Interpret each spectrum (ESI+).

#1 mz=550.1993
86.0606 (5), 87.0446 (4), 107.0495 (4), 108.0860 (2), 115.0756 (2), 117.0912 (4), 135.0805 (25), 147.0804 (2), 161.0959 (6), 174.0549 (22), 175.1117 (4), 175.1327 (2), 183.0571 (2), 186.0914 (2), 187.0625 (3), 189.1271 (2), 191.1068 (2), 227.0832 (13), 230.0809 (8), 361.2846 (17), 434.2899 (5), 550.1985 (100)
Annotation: Fragments with one fitting formula: 87.0446 C4H7O2+, 86.0606 C4H8NO+. tR 5.6 min.

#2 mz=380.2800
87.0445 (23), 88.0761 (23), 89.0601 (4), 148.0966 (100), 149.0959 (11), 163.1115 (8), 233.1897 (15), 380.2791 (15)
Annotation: Best ion formula, uncertain: C22H38NO4+. Confidence 0.90. tR 5.3 min.
Fragment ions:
  87.0445: C4H7O2+
  88.0761: C4H10NO+
  148.0966: C6H14NO3+
  149.0959: C10H13O+
  163.1115: C11H15O+
  233.1897: C16H25O+
  380.2791: C22H38NO4+ (precursor)

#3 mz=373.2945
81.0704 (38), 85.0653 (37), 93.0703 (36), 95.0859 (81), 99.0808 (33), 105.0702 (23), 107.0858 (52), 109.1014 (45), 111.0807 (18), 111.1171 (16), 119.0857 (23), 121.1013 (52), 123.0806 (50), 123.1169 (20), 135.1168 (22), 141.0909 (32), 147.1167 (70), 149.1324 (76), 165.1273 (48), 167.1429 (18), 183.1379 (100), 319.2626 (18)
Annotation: Best ion formula, uncertain: C21H41O5+. Confidence 0.65. tR 4.9 min.
Fragment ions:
  81.0704: C6H9+
  85.0653: C5H9O+
  93.0703: C7H9+
  95.0859: C7H11+
  99.0808: C6H11O+
  105.0702: C8H9+
  107.0858: C8H11+
  109.1014: C8H13+
  111.0807: C7H11O+
  111.1171: C8H15+
  119.0857: C9H11+
  121.1013: C9H13+
  123.0806: C8H11O+
  123.1169: C9H15+
  135.1168: C10H15+
  141.0909: C8H13O2+
  147.1167: C11H15+
  149.1324: C11H17+
  165.1273: C11H17O+
  167.1429: C11H19O+
  183.1379: C11H19O2+
  319.2626: C21H35O2+ (loss of 3 H2O)

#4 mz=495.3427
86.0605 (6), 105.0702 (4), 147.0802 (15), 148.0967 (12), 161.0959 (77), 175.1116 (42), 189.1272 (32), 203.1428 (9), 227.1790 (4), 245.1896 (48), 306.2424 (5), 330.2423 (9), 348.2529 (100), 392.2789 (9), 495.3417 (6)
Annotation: Fragments with one fitting formula: 148.0967 C6H14NO3+, 86.0605 C4H8NO+. Ranked ion formulas (unconfirmed): C27H47N2O6+ (score 0.33, explains 100%). tR 5.1 min.

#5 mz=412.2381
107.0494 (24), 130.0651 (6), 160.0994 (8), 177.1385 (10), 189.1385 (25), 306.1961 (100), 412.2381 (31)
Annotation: Best ion formula, uncertain: C27H30N3O+. Confidence 0.63. tR 4.8 min.
Structure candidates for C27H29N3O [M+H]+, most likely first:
  O=C(CN1CCN(Cc2ccccc2)CC1)N1c2ccccc2CCc2ccccc21, p=12%
  none of these, p=88%
Fragment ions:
  107.0494: C7H7O+
  130.0651: C9H8N+
  177.1385: C11H17N2+
  189.1385: C12H17N2+
  306.1961: C20H24N3+
  412.2381: C27H30N3O+ (precursor)

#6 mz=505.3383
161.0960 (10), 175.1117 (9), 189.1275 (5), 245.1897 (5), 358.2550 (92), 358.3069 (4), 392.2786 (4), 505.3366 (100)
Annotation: Best ion formula, uncertain: C24H50NaO9+. Another ion of the same compound would help confirm this. tR 5.5 min.

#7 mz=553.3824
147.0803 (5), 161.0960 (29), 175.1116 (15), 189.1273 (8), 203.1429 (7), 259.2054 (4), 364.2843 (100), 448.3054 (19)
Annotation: Ranked ion formulas (unconfirmed): C30H53N2O7+ (score 0.09, explains 100%). tR 5.7 min.

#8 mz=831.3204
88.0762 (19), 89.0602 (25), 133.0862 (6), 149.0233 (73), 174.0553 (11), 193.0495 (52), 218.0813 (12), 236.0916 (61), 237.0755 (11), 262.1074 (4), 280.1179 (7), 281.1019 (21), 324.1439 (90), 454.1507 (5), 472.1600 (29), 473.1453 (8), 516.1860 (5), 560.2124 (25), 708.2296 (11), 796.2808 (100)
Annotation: Fragments with one fitting formula: 89.0602 C4H9O2+, 88.0762 C4H10NO+. Often a marker: 89.0602 (polyethylene glycol unit); isomers are possible. tR 5.4 min.

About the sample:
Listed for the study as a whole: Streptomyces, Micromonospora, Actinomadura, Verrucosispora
Mass spectrometer: Q Exactive
Run details: time: 7 days; extract: ethyl acetate; strain: PTE-003; material: bacterial culture crude extract; medium: medium A1; method: Q Exactive, C18, positive mode
Dataset: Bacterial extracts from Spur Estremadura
